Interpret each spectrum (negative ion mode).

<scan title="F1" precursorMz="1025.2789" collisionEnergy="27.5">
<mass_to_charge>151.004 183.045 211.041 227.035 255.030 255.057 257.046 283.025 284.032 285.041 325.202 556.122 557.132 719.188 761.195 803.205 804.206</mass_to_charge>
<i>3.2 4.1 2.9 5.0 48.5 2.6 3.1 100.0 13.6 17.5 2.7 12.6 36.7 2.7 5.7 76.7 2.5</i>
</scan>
Best ion formula, uncertain: C45H53O27-.
Peak formulas, by exact mass: 183.045 C12H7O2-; 227.035 C13H7O4-; 284.032 C15H8O6-•; 285.041 C15H9O6-; 761.195 C35H37O19-; 803.205 C37H39O20-

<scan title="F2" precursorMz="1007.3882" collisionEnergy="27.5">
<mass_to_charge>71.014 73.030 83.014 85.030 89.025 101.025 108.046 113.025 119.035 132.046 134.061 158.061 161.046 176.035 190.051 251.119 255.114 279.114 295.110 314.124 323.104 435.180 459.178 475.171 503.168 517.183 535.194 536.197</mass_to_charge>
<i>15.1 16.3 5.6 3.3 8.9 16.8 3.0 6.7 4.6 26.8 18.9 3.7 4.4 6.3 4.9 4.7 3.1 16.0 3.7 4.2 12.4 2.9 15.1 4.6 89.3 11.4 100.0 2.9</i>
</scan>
By mass alone: 113.025 C5H5O3-, 101.025 C4H5O3-, 89.025 C3H5O3-, 83.014 C4H3O2-, 73.030 C3H5O2-, 71.014 C3H3O2-.

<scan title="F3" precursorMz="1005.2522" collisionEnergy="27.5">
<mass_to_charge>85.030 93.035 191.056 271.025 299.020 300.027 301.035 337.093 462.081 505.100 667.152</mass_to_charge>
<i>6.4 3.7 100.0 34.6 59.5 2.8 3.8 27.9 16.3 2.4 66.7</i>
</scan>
Best ion formula, uncertain: C45H49O26-.
Peak formulas, by exact mass: 85.030 C4H5O2-; 191.056 C7H11O6-; 337.093 C16H17O8-; 462.081 C21H18O12-•; 667.152 C29H31O18-

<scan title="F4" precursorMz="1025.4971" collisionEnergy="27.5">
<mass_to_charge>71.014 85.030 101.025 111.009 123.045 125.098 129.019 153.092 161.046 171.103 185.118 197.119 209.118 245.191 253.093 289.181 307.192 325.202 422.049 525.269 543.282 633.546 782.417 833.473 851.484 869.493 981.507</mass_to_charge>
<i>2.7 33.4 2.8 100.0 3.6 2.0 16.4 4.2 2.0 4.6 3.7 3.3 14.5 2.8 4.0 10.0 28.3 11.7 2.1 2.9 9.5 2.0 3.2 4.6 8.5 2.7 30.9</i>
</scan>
Losses from the precursor: CO2 to 981.507. By mass alone: 111.009 C5H3O3-, 85.030 C4H5O2-.

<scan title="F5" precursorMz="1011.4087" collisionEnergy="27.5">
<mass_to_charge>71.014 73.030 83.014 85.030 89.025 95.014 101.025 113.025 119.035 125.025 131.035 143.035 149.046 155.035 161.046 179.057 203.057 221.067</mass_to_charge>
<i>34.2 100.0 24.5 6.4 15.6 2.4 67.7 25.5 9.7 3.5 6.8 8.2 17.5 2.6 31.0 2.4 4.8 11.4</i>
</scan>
By mass alone: 143.035 C6H7O4-, 131.035 C5H7O4-, 113.025 C5H5O3-, 101.025 C4H5O3-, 89.025 C3H5O3-, 85.030 C4H5O2-, 83.014 C4H3O2-, 73.030 C3H5O2-, 71.014 C3H3O2-.

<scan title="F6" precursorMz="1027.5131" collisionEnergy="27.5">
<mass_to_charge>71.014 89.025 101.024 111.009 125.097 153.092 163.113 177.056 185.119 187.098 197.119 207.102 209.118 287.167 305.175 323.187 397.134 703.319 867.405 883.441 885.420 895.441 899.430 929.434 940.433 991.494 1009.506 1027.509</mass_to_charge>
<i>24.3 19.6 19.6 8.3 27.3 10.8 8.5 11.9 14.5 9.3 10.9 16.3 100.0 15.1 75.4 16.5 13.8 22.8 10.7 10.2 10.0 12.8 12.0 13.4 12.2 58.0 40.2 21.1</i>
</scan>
Best ion formula, uncertain: C51H79O21-.
Peak formulas, by exact mass: 71.014 C3H3O2-; 89.025 C3H5O3-; 101.024 C4H5O3-; 111.009 C5H3O3-; 125.097 C8H13O-; 153.092 C9H13O2-; 163.113 C11H15O-; 177.056 C10H9O3-; 185.119 C10H17O3-; 187.098 C9H15O4-; 197.119 C11H17O3-; 207.102 C12H15O3-; 209.118 C12H17O3-; 287.167 C18H23O3-; 305.175 C18H25O4-; 323.187 C18H27O5-; 703.319 C33H51O16-; 867.405 C43H63O18-; 899.430 C44H67O19-; 940.433 C46H68O20-•; 991.494 C51H75O19- (loss of 2 H2O); 1009.506 C51H77O20- (loss of H2O); 1027.509 C51H79O21- (precursor)

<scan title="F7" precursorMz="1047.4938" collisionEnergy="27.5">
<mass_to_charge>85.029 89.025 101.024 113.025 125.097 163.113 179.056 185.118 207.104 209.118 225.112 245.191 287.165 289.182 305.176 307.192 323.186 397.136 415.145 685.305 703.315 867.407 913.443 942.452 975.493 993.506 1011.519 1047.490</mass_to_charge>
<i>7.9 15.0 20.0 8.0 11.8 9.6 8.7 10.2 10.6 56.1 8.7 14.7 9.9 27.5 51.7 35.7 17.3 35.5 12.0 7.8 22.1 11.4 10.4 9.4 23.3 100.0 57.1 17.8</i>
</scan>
Losses from the precursor: HCl to 1011.519. By mass alone: 163.113 C11H15O-, 113.025 C5H5O3-, 101.024 C4H5O3-, 89.025 C3H5O3-, 85.029 C4H5O2-.

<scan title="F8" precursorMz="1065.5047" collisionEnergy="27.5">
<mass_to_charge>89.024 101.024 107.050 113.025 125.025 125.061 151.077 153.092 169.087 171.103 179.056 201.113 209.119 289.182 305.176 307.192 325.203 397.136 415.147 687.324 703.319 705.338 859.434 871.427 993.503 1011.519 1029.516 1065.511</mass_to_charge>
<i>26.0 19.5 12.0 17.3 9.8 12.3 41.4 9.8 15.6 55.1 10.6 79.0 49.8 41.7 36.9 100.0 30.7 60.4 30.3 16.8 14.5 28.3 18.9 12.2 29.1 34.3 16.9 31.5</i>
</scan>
By mass alone: 171.103 C9H15O3-, 125.025 C6H5O3-, 113.025 C5H5O3-, 107.050 C7H7O-, 101.024 C4H5O3-, 89.024 C3H5O3-.

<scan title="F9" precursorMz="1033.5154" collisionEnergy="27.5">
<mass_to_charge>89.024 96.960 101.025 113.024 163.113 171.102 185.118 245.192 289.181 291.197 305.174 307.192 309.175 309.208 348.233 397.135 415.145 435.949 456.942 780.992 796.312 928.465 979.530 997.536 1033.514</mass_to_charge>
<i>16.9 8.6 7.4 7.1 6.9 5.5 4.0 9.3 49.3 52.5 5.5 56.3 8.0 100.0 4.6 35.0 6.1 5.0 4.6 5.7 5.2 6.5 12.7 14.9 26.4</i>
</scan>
By mass alone: 163.113 C11H15O-, 113.024 C5H5O3-, 101.025 C4H5O3-, 89.024 C3H5O3-.

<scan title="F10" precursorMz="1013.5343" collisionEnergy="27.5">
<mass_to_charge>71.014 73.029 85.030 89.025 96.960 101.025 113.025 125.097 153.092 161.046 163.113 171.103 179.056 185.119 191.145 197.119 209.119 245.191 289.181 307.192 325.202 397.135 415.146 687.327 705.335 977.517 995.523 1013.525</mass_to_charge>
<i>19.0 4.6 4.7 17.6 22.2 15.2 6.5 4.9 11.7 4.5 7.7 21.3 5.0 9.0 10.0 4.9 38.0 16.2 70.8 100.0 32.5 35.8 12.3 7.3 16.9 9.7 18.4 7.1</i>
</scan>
Losses from the precursor: H2O to 995.523. By mass alone: 163.113 C11H15O-, 113.025 C5H5O3-, 101.025 C4H5O3-, 89.025 C3H5O3-, 71.014 C3H3O2-.

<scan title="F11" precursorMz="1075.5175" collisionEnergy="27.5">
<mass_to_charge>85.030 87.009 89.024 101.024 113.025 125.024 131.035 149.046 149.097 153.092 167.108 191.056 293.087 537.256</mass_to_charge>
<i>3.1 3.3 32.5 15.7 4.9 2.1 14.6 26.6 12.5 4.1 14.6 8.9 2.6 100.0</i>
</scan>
Possibly a dimer of the ion at 537.256. By mass alone: 149.097 C10H13O-, 101.024 C4H5O3-, 89.024 C3H5O3-.

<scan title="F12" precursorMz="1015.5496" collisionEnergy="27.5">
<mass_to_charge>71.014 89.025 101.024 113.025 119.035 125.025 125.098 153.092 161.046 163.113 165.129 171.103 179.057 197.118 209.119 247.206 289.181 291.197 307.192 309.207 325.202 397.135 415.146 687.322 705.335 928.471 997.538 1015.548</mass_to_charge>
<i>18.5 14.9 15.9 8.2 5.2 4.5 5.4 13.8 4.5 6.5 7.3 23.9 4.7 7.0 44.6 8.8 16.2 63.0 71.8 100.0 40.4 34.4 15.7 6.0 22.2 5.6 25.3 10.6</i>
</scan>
C51H83O20-; most likely C51H84O20 as [M-H]-. No structure assigned.
Peak formulas, by exact mass: 71.014 C3H3O2-; 89.025 C3H5O3-; 101.024 C4H5O3-; 113.025 C5H5O3-; 119.035 C4H7O4-; 125.025 C6H5O3-; 125.098 C8H13O-; 153.092 C9H13O2-; 161.046 C6H9O5-; 163.113 C11H15O-; 165.129 C11H17O-; 171.103 C9H15O3-; 179.057 C6H11O6-; 197.118 C11H17O3-; 209.119 C12H17O3-; 247.206 C17H27O-; 289.181 C18H25O3-; 291.197 C18H27O3-; 307.192 C18H27O4-; 309.207 C18H29O4-; 325.202 C18H29O5-; 397.135 C15H25O12-; 415.146 C15H27O13-; 687.322 C33H51O15-; 705.335 C33H53O16-; 997.538 C51H81O19- (loss of H2O); 1015.548 C51H83O20- (precursor)

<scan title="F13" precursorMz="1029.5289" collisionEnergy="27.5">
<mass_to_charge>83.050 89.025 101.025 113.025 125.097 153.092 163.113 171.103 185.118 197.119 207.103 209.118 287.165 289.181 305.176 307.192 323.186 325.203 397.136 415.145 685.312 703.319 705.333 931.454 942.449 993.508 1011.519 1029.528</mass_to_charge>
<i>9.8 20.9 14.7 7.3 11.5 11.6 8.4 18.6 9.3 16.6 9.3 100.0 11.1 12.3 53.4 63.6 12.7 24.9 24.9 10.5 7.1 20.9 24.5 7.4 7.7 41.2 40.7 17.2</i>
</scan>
C51H81O21-; most likely C51H82O21 as [M-H]-. No structure assigned.
Peak formulas, by exact mass: 83.050 C5H7O-; 89.025 C3H5O3-; 101.025 C4H5O3-; 113.025 C5H5O3-; 125.097 C8H13O-; 153.092 C9H13O2-; 163.113 C11H15O-; 171.103 C9H15O3-; 185.118 C10H17O3-; 197.119 C11H17O3-; 207.103 C12H15O3-; 209.118 C12H17O3-; 287.165 C18H23O3-; 289.181 C18H25O3-; 305.176 C18H25O4-; 307.192 C18H27O4-; 323.186 C18H27O5-; 325.203 C18H29O5-; 397.136 C15H25O12-; 415.145 C15H27O13-; 685.312 C26H53O20-; 703.319 C33H51O16-; 705.333 C33H53O16-; 931.454 C45H71O20- (loss of C6H10O); 993.508 C51H77O19- (loss of 2 H2O); 1011.519 C51H79O20- (loss of H2O); 1029.528 C51H81O21- (precursor)

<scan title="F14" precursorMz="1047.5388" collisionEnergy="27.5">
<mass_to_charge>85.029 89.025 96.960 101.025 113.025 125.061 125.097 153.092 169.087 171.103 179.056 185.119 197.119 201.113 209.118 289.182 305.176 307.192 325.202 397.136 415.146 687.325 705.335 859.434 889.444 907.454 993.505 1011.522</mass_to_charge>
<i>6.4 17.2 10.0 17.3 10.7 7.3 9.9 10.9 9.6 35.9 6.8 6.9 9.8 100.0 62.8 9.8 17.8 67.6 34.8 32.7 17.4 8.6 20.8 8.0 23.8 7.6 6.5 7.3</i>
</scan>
C51H83O22-; most likely C51H84O22 as [M-H]-. No structure assigned.
Peak formulas, by exact mass: 85.029 C4H5O2-; 89.025 C3H5O3-; 101.025 C4H5O3-; 113.025 C5H5O3-; 125.061 C7H9O2-; 125.097 C8H13O-; 153.092 C9H13O2-; 169.087 C9H13O3-; 171.103 C9H15O3-; 179.056 C6H11O6-; 185.119 C10H17O3-; 197.119 C11H17O3-; 201.113 C10H17O4-; 209.118 C12H17O3-; 289.182 C18H25O3-; 305.176 C18H25O4-; 307.192 C18H27O4-; 325.202 C18H29O5-; 397.136 C15H25O12-; 415.146 C15H27O13-; 687.325 C33H51O15-; 705.335 C33H53O16-; 859.434 C42H67O18-; 889.444 C43H69O19-; 907.454 C43H71O20-; 993.505 C51H77O19- (loss of 3 H2O); 1011.522 C51H79O20- (loss of 2 H2O)

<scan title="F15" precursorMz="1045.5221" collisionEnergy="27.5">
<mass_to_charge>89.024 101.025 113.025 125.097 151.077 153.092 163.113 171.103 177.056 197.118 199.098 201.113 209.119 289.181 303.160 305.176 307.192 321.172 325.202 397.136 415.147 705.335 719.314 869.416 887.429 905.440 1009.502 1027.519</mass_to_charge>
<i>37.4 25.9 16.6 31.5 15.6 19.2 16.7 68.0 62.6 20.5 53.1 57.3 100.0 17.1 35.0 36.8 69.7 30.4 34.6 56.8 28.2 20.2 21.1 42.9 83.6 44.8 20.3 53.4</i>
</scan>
C51H81O22-; most likely C51H82O22 as [M-H]-. No structure assigned. Class: Steroids and steroid derivatives.
Peak formulas, by exact mass: 89.024 C3H5O3-; 101.025 C4H5O3-; 113.025 C5H5O3-; 125.097 C8H13O-; 151.077 C9H11O2-; 153.092 C9H13O2-; 163.113 C11H15O-; 171.103 C9H15O3-; 177.056 C10H9O3-; 197.118 C11H17O3-; 199.098 C10H15O4-; 201.113 C10H17O4-; 209.119 C12H17O3-; 289.181 C18H25O3-; 303.160 C18H23O4-; 305.176 C18H25O4-; 307.192 C18H27O4-; 321.172 C18H25O5-; 325.202 C18H29O5-; 397.136 C15H25O12-; 415.147 C15H27O13-; 705.335 C33H53O16-; 719.314 C33H51O17-; 869.416 C43H65O18-; 887.429 C43H67O19-; 905.440 C43H69O20-; 1009.502 C51H77O20- (loss of 2 H2O)

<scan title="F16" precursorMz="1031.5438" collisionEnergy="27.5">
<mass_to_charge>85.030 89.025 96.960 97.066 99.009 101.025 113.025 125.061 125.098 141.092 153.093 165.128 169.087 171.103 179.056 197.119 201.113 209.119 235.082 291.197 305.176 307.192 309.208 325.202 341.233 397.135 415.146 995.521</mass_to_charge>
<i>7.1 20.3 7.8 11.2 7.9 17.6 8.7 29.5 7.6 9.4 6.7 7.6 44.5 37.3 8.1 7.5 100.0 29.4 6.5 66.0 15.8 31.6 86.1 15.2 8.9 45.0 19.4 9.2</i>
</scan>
Best ion formula, uncertain: C51H83O21-.
Peak formulas, by exact mass: 85.030 C4H5O2-; 89.025 C3H5O3-; 97.066 C6H9O-; 99.009 C4H3O3-; 101.025 C4H5O3-; 113.025 C5H5O3-; 125.061 C7H9O2-; 125.098 C8H13O-; 141.092 C8H13O2-; 153.093 C9H13O2-; 165.128 C11H17O-; 169.087 C9H13O3-; 171.103 C9H15O3-; 179.056 C6H11O6-; 197.119 C11H17O3-; 201.113 C10H17O4-; 209.119 C12H17O3-; 235.082 C9H15O7-; 291.197 C18H27O3-; 305.176 C18H25O4-; 307.192 C18H27O4-; 309.208 C18H29O4-; 325.202 C18H29O5-; 341.233 C19H33O5-; 397.135 C15H25O12-; 415.146 C15H27O13-; 995.521 C51H79O19- (loss of 2 H2O)

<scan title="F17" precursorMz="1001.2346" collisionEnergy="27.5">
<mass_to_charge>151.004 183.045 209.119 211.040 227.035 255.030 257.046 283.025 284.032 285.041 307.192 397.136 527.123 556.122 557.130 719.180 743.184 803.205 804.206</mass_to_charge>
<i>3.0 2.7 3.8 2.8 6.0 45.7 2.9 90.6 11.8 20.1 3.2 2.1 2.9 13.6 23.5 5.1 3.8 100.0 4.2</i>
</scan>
Best ion formula, uncertain: C49H45O23-.
Peak formulas, by exact mass: 227.035 C13H7O4-; 284.032 C15H8O6-•; 285.041 C15H9O6-; 556.122 C27H24O13-•; 557.130 C27H25O13-; 719.180 C40H31O13-; 803.205 C37H39O20-

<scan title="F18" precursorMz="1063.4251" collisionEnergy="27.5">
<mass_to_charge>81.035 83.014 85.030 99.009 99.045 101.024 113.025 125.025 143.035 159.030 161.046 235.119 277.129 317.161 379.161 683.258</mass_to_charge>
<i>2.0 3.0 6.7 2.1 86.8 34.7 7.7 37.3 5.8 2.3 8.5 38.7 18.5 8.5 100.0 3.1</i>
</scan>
By mass alone: 125.025 C6H5O3-, 113.025 C5H5O3-, 101.024 C4H5O3-, 99.045 C5H7O2-, 85.030 C4H5O2-.

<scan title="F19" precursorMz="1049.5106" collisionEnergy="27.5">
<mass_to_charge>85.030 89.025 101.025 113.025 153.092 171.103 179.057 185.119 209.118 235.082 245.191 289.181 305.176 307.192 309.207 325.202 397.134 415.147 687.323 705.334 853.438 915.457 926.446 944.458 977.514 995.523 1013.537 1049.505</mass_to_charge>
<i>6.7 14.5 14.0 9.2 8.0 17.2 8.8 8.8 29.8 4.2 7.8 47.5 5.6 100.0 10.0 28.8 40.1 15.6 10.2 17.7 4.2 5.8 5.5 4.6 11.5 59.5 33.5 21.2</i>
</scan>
Losses from the precursor: HCl to 1013.537. By mass alone: 171.103 C9H15O3-, 113.025 C5H5O3-, 101.025 C4H5O3-, 89.025 C3H5O3-, 85.030 C4H5O2-.

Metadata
Organism listed for the study: Aconitum carmichaelii
Acquired on: Q Exactive
Study: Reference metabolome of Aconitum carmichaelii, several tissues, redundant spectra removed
